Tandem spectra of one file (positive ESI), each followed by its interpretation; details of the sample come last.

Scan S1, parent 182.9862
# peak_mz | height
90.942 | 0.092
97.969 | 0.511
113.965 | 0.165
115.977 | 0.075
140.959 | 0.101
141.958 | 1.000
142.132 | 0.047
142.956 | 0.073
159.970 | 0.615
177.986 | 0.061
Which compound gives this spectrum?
Likely inorganic or metal-containing ion. Confidence 0.80. RT 12 s.

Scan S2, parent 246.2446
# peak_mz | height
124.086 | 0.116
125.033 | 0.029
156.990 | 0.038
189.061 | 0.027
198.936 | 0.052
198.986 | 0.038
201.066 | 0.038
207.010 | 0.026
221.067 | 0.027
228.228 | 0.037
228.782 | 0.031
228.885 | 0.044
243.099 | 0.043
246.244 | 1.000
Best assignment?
The ion is C14H32NO2+. This scan alone may not settle the call. RT 199 s.

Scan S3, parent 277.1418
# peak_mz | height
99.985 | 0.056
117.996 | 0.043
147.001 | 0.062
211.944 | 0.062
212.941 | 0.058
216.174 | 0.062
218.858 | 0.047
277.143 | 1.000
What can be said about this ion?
Ion formula probably C16H21O4+. This scan alone may not settle the call. RT 220 s.

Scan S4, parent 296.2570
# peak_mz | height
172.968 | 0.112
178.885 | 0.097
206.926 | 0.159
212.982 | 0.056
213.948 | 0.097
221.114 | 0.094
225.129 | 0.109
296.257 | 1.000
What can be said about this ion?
The ion is C16H35NNaO2+. This ion alone may not settle the call. RT 222 s.

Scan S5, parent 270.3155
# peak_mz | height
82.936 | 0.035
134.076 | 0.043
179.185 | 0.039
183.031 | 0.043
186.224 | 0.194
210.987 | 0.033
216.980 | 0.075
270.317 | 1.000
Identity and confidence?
The ion is C18H40N+. This scan alone may not settle the call. RT 246 s.

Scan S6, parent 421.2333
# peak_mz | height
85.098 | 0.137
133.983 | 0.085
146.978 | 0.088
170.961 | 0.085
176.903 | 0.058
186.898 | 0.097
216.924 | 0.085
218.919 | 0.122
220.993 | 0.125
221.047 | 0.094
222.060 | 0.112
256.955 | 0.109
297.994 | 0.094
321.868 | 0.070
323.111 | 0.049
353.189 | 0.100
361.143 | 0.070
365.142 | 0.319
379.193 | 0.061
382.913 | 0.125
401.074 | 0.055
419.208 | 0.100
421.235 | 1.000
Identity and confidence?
The ion is C18H39NaO7P+. This scan alone may not settle the call. Some main peaks are unassigned, so the spectrum may be mixed. RT 277 s.

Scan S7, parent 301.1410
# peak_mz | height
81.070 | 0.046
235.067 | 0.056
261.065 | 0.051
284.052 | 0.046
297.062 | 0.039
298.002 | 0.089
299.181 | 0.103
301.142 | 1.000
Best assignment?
Ion formula probably C16H22NaO4+. This scan alone may not settle the call. RT 282 s.

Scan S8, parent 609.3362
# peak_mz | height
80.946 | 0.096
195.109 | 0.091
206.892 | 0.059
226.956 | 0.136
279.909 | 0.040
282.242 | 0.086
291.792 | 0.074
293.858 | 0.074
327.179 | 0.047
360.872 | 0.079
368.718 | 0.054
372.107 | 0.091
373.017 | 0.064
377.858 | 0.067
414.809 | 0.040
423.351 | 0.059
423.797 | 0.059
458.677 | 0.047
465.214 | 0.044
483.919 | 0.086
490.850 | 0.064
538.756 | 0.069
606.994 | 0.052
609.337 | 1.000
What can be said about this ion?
The ion is C34H50NaO8+. This ion alone may not settle the call. RT 293 s.

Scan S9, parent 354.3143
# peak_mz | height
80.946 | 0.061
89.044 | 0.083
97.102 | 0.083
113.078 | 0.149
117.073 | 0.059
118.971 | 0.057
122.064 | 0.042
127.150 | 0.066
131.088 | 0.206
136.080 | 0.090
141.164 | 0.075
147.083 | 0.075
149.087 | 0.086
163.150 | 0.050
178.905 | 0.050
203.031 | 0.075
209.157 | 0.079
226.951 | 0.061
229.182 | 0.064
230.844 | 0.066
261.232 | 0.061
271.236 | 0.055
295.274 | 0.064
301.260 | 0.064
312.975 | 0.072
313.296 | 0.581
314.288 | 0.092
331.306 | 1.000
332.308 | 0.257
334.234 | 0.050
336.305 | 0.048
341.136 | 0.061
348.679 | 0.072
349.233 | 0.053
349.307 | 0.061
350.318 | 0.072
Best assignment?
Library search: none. No confident formula. Fragments with one fitting formula: 141.164 C10H21+, 97.102 C7H13+. RT 295 s.

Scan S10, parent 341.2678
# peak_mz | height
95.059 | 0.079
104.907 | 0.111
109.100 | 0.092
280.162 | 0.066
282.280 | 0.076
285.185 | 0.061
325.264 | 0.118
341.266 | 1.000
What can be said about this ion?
The ion is C18H38NaO4+. This ion alone may not settle the call. RT 296 s.

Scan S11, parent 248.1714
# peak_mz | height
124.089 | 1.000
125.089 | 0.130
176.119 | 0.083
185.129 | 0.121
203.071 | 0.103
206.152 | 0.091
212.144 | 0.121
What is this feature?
Ion formula probably C12H19N6+. What was isolated is the M+1 isotope of that ion. RT 303 s.

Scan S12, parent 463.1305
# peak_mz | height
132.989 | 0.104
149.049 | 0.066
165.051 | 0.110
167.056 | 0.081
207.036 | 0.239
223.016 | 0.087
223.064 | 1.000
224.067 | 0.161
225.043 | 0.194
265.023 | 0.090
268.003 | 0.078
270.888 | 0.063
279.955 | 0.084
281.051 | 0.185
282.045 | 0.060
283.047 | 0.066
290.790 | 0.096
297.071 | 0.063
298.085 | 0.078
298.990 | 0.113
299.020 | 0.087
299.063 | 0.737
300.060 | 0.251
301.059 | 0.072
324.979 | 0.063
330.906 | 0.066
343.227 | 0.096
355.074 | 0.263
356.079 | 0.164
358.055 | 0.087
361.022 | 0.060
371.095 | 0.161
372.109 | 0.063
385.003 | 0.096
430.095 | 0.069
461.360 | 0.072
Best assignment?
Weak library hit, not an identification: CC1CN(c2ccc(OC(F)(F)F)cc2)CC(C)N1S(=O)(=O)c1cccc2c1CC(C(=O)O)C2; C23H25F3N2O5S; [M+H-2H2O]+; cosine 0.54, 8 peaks. Candidate ion formulas, none certain: C16H23N4O12+, score 0.12. RT 306 s.

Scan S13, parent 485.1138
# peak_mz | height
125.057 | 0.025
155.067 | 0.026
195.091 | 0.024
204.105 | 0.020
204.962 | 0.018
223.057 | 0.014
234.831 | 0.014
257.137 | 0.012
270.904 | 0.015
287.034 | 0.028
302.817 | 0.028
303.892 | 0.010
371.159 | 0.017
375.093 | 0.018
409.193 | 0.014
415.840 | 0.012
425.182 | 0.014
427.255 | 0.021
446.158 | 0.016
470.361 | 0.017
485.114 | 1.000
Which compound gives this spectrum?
Ion formula probably C23H21F3N2NaO3S+. This ion alone may not settle the call. RT 306 s.

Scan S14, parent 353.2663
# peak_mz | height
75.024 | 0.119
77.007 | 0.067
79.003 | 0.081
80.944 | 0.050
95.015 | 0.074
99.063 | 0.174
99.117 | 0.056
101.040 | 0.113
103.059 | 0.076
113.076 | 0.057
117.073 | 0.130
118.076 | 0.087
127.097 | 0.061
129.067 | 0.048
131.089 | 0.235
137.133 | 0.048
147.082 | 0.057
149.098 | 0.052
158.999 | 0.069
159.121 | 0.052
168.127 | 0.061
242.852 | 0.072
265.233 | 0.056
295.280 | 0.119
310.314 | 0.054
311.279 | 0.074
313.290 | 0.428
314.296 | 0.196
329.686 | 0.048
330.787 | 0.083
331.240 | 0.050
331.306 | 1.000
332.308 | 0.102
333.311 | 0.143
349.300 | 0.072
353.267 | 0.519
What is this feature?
Ion formula probably C19H38NaO4+. This ion alone may not settle the call. Some main peaks are unassigned, so the spectrum may be mixed. RT 314 s.

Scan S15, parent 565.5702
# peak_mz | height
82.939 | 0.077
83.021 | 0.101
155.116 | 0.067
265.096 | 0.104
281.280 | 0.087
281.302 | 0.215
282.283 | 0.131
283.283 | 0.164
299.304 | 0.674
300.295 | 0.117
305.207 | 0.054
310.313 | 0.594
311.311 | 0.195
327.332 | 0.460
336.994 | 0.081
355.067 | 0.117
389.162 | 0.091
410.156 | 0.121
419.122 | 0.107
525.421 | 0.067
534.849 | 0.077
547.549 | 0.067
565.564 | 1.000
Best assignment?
The ion is C36H73N2O2+. This scan alone may not settle the call. RT 320 s.

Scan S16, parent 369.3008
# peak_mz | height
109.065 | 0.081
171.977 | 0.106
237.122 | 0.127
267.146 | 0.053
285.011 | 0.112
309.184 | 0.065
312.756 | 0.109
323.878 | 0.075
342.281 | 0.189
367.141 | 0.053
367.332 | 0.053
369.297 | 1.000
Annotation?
Ion formula probably C20H42NaO4+. This ion alone may not settle the call. RT 320 s.

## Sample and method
Instrument: maXis
Run type: blank
Dataset: DrugMetabolism
Tags: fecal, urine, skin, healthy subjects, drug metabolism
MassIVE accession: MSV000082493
